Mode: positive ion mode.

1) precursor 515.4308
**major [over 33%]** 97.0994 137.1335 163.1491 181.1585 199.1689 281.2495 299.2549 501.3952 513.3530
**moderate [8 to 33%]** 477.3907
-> Ion formula C30H59O6+; adduct and structure open. This scan alone may not settle the call. Retention 10.4 min.

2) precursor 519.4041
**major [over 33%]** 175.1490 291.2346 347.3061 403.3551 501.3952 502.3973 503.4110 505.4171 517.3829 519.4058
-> Ion formula C32H55O5+; adduct and structure open. Retention 10.4 min.

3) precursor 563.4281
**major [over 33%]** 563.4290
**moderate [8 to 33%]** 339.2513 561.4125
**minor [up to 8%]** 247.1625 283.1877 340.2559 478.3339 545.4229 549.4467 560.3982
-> Ion formula probably C32H60NaO6+. This ion alone may not settle the call. Retention 10.4 min.

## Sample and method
Sample origin: Homo sapiens
Instrument: maXis 4G
Preparation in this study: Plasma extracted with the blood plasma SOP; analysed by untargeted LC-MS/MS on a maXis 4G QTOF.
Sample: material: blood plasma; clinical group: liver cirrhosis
Dataset: Nobel twin study blood plasma
Keywords: blood, serum, twins, NAFLD, Cirrhosis
Repository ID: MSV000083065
